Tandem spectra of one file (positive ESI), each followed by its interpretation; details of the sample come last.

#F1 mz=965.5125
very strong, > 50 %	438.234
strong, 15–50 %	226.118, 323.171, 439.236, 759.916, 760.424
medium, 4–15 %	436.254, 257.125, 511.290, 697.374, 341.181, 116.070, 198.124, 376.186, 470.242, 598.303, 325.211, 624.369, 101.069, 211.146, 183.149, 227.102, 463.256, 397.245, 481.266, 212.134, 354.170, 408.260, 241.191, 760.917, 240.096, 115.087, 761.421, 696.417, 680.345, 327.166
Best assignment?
Fragments with one fitting formula: 116.070 C5H10NO2+, 115.087 C5H11N2O+. Retention 4.5 min.

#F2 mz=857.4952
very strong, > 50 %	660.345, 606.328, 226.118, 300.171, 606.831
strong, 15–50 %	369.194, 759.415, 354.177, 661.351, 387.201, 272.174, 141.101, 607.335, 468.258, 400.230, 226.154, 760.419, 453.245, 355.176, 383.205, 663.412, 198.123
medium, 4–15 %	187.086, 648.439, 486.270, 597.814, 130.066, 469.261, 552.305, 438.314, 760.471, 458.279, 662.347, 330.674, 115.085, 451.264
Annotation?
Fragments with one fitting formula: 115.085 C5H11N2O+. Retention 4.0 min.

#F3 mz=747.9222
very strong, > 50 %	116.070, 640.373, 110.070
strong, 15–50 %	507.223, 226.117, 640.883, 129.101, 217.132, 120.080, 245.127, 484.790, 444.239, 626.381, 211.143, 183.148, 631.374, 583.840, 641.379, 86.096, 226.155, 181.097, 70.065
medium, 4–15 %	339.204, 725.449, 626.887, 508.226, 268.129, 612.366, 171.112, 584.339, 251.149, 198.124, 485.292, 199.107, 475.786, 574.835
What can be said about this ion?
Fragments with one fitting formula: 120.080 C8H10N+, 116.070 C5H10NO2+, 110.070 C5H8N3+, 86.096 C5H12N+, 70.065 C4H8N+. Often a marker: 120.080 (phenylalanine immonium), 110.070 (histidine immonium), 86.096 (leucine or isoleucine immonium); isomers are possible. Retention 4.6 min.

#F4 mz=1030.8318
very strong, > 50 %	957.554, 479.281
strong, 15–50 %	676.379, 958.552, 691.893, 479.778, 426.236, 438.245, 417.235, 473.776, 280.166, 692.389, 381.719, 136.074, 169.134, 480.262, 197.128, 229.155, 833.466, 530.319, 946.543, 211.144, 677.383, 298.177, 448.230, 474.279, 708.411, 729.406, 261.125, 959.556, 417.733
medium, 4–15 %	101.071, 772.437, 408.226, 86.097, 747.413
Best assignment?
Fragments with one fitting formula: 101.071 C4H9N2O+, 86.097 C5H12N+. Retention 4.5 min.

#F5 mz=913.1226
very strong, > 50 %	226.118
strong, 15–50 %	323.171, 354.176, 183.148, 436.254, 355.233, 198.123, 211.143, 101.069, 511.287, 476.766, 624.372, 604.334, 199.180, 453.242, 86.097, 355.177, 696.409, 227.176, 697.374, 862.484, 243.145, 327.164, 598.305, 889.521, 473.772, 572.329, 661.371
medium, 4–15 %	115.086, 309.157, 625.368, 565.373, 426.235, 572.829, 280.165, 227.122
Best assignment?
Fragments with one fitting formula: 115.086 C5H11N2O+, 86.097 C5H12N+. Often a marker: 86.097 (leucine or isoleucine immonium); isomers are possible. Retention 4.8 min.

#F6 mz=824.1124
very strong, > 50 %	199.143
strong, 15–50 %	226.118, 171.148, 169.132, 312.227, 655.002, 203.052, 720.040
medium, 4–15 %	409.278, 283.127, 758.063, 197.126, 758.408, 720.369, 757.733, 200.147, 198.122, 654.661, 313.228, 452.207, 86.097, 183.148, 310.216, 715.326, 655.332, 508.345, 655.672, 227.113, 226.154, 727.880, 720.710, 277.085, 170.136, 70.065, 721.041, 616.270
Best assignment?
Fragments with one fitting formula: 86.097 C5H12N+, 70.065 C4H8N+. Retention 3.6 min.

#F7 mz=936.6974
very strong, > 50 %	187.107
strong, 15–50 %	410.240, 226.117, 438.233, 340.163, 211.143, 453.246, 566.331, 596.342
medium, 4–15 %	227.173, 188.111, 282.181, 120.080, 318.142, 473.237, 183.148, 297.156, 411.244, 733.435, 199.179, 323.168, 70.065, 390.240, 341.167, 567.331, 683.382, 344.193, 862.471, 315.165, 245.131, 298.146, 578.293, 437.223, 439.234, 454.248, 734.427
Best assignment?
Fragments with one fitting formula: 120.080 C8H10N+, 70.065 C4H8N+. Retention 5.1 min.

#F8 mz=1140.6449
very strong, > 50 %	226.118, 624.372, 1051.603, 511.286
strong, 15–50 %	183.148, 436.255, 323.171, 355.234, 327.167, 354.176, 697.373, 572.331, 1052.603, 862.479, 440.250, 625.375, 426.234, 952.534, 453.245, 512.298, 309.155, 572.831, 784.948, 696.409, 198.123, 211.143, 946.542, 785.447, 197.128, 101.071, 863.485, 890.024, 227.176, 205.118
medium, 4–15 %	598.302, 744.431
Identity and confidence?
Fragments with one fitting formula: 101.071 C4H9N2O+. Retention 4.8 min.

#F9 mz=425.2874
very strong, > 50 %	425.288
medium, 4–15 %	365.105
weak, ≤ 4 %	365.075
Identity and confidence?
Tentative composition C22H42NaO6+. This ion alone may not settle the call. Retention 8.1 min.

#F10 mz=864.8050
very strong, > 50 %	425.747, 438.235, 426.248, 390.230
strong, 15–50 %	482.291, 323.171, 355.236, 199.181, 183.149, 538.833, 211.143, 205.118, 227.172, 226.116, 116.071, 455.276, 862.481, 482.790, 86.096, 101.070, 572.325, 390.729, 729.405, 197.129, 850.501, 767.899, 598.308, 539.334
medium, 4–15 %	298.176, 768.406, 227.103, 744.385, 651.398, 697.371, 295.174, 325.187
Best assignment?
Fragments with one fitting formula: 116.071 C5H10NO2+, 101.070 C4H9N2O+, 86.096 C5H12N+. Often a marker: 86.096 (leucine or isoleucine immonium); isomers are possible. Retention 4.3 min.

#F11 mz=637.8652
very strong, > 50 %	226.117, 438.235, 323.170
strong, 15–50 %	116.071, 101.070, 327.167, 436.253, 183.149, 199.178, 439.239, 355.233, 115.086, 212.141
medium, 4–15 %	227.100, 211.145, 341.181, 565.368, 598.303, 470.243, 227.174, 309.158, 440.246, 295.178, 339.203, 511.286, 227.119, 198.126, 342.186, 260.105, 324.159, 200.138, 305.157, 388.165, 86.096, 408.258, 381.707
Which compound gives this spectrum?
Fragments with one fitting formula: 116.071 C5H10NO2+, 115.086 C5H11N2O+, 101.070 C4H9N2O+, 86.096 C5H12N+. Retention 4.2 min.

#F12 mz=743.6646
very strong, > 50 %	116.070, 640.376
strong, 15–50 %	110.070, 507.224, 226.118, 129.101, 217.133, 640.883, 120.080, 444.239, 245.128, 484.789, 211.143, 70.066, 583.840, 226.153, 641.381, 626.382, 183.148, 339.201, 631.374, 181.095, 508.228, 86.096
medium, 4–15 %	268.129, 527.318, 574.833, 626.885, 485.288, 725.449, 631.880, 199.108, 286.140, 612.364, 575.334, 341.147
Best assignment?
Fragments with one fitting formula: 120.080 C8H10N+, 116.070 C5H10NO2+, 110.070 C5H8N3+, 86.096 C5H12N+, 70.066 C4H8N+. Often a marker: 120.080 (phenylalanine immonium), 110.070 (histidine immonium), 86.096 (leucine or isoleucine immonium); isomers are possible. Retention 4.6 min.

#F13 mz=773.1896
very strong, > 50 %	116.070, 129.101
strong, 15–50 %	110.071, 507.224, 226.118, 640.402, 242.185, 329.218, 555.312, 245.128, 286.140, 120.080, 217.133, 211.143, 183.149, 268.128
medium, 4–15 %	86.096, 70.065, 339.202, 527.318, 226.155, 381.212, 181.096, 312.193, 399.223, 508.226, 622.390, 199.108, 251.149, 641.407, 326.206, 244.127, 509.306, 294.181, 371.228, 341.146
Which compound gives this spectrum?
Fragments with one fitting formula: 120.080 C8H10N+, 116.070 C5H10NO2+, 86.096 C5H12N+, 70.065 C4H8N+. Often a marker: 120.080 (phenylalanine immonium); isomers are possible. Retention 4.7 min.

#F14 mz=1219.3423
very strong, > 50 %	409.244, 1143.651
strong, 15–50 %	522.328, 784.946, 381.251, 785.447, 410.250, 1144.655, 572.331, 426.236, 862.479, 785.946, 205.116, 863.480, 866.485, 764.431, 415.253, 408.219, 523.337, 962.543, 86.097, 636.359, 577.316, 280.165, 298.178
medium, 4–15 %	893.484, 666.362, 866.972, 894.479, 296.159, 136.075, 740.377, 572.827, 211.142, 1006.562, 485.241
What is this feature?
Fragments with one fitting formula: 136.075 C8H10NO+, 86.097 C5H12N+. Often a marker: 86.097 (leucine or isoleucine immonium); isomers are possible. Retention 4.6 min.

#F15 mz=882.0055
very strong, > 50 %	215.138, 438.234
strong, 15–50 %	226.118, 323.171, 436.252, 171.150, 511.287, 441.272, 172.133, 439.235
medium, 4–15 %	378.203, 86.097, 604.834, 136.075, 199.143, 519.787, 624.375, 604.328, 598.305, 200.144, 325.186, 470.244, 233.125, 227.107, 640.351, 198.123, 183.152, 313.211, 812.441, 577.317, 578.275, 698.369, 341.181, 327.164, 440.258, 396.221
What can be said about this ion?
Fragments with one fitting formula: 172.133 C9H18NO2+. Retention 4.5 min.

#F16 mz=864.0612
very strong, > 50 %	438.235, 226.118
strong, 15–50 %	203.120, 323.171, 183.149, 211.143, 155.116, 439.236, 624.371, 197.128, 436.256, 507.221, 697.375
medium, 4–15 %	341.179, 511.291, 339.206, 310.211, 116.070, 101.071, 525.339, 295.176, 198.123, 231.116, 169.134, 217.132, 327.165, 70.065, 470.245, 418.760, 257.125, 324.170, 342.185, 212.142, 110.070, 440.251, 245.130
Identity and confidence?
Fragments with one fitting formula: 169.134 C9H17N2O+, 116.070 C5H10NO2+, 110.070 C5H8N3+, 101.071 C4H9N2O+, 70.065 C4H8N+. Retention 5.1 min.

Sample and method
Sample origin: Homo sapiens
Instrument: maXis
Study design: Human breast milk from mothers of late preterm infants was profiled by untargeted metabolomics.
Preparation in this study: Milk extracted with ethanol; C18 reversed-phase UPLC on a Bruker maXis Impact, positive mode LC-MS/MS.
Run details: extract: ethanol; material: breast milk; method: C18 RP-UPLC, positive mode, Bruker maXis Impact; clinical group: healthy
MassIVE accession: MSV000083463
